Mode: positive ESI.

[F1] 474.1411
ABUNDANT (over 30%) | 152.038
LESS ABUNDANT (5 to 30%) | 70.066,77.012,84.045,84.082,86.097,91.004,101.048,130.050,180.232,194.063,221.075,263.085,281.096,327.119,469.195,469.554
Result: Low-mass fragments fit 86.097 C5H12N+, 84.082 C5H10N+, 84.045 C4H6NO+, 70.066 C4H8N+. No confident formula. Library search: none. RT 735 s.

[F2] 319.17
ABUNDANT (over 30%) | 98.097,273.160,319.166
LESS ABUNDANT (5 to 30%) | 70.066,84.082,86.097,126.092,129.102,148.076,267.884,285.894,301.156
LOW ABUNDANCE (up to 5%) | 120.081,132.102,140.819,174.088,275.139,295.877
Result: Low-mass fragments fit 98.097 C6H12N+, 86.097 C5H12N+, 84.082 C5H10N+, 70.066 C4H8N+. Possible markers: 86.097 (leucine or isoleucine immonium). No confident formula. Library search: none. RT 740 s.

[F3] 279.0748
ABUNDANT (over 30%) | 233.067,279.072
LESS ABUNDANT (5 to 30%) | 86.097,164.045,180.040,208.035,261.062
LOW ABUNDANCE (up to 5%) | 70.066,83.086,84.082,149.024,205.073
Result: Low-mass fragments fit 86.097 C5H12N+. No confident formula. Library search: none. RT 743 s.

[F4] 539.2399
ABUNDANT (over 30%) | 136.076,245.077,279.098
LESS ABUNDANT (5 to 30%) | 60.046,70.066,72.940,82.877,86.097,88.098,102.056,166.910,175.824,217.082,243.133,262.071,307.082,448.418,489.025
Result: Low-mass fragments fit 102.056 C4H8NO2+, 86.097 C5H12N+, 70.066 C4H8N+, 60.046 C2H6NO+. No confident formula. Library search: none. RT 749 s.

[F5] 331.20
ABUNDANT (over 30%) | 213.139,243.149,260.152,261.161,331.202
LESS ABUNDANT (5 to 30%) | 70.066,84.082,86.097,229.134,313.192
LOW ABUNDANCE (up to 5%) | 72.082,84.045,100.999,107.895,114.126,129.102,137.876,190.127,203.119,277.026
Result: Low-mass fragments fit 86.097 C5H12N+, 84.082 C5H10N+, 70.066 C4H8N+. No confident formula. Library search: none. RT 751 s.

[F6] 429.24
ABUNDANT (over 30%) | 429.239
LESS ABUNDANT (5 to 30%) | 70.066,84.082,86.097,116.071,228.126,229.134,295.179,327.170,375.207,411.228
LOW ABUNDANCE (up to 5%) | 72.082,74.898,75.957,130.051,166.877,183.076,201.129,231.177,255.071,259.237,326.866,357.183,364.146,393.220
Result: Low-mass fragments fit 116.071 C5H10NO2+, 86.097 C5H12N+, 84.082 C5H10N+, 72.082 C4H10N+, 70.066 C4H8N+. Possible markers: 86.097 (leucine or isoleucine immonium), 84.082 (lysine or pipecolate immonium), 70.066 (proline immonium). No confident formula. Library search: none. RT 758 s.

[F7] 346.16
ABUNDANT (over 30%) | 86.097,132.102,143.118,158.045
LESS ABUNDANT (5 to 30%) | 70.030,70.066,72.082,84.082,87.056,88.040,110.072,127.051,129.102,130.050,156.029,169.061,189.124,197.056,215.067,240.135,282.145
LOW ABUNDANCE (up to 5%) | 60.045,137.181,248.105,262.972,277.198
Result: Low-mass fragments fit 88.040 C3H6NO2+, 87.056 C3H7N2O+, 86.097 C5H12N+, 84.082 C5H10N+, 72.082 C4H10N+, 70.066 C4H8N+, 70.030 C3H4NO+. Possible markers: 86.097 (leucine or isoleucine immonium). No confident formula. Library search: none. RT 758 s.

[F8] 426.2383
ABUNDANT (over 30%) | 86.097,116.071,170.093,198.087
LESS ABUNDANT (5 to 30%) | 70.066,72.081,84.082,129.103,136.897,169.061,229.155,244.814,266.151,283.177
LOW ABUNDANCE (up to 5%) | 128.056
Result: Low-mass fragments fit 116.071 C5H10NO2+, 86.097 C5H12N+, 84.082 C5H10N+, 72.081 C4H10N+, 70.066 C4H8N+. Possible markers: 86.097 (leucine or isoleucine immonium), 70.066 (proline immonium). No confident formula. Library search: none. RT 766 s.

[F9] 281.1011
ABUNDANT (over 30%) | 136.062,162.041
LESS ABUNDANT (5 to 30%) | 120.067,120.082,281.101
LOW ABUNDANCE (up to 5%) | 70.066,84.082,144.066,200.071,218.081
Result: Low-mass fragments fit 120.082 C8H10N+. No confident formula. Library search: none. RT 769 s.

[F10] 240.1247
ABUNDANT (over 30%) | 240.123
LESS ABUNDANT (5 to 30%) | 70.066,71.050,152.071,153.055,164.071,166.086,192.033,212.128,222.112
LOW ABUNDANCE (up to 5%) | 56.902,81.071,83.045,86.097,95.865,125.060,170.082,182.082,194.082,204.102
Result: Low-mass fragments fit 86.097 C5H12N+, 81.071 C6H9+, 70.066 C4H8N+. Possible markers: 70.066 (proline immonium). No confident formula. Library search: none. RT 778 s.

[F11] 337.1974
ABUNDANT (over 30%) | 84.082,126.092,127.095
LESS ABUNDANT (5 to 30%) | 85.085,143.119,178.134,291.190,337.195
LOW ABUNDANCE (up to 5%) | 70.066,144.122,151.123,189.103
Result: Likely formula C17H25N3O4 ([M+H]+, ion C17H26N3O4+). Class: Carboxylic acids and derivatives. The selected precursor is its M+1 isotope peak. (p = 0.87). RT 779 s.

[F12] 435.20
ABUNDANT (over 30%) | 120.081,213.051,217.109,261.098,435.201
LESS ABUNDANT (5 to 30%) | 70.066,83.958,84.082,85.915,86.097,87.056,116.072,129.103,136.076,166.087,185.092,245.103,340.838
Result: Low-mass fragments fit 120.081 C8H10N+, 116.072 C5H10NO2+, 87.056 C3H7N2O+, 86.097 C5H12N+, 84.082 C5H10N+, 70.066 C4H8N+. Possible markers: 120.081 (phenylalanine immonium). No confident formula. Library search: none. RT 784 s.

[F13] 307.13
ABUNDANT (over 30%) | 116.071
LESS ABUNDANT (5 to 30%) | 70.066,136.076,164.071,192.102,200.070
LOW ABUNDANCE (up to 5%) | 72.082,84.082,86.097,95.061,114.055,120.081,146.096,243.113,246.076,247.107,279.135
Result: Low-mass fragments fit 116.071 C5H10NO2+, 70.066 C4H8N+. Possible markers: 70.066 (proline immonium). No confident formula. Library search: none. RT 793 s.

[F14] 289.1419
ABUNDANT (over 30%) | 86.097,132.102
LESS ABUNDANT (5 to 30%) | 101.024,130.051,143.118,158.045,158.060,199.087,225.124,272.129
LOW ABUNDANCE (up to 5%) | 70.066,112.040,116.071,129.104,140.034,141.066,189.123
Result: Low-mass fragments fit 86.097 C5H12N+. Possible markers: 86.097 (leucine or isoleucine immonium). No confident formula. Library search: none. RT 794 s.

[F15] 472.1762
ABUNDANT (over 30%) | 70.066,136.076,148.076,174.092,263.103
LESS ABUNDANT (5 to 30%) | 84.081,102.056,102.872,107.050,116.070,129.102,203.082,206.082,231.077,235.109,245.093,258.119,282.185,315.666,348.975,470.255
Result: Low-mass fragments fit 116.070 C5H10NO2+, 102.056 C4H8NO2+, 84.081 C5H10N+, 70.066 C4H8N+. Possible markers: 70.066 (proline immonium). No confident formula. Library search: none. RT 797 s.

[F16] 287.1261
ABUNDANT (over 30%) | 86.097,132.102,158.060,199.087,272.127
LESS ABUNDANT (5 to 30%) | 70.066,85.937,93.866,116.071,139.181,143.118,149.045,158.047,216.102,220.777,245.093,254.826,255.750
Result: Low-mass fragments fit 116.071 C5H10NO2+, 86.097 C5H12N+, 70.066 C4H8N+. Possible markers: 86.097 (leucine or isoleucine immonium). No confident formula. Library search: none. RT 798 s.

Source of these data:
Species: Streptomyces coelicolor
Mass spectrometer: Diones UltiMate 3000
Preparation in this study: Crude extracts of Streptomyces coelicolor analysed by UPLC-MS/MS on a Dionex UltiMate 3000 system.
Study: Streptomyces data August 2019
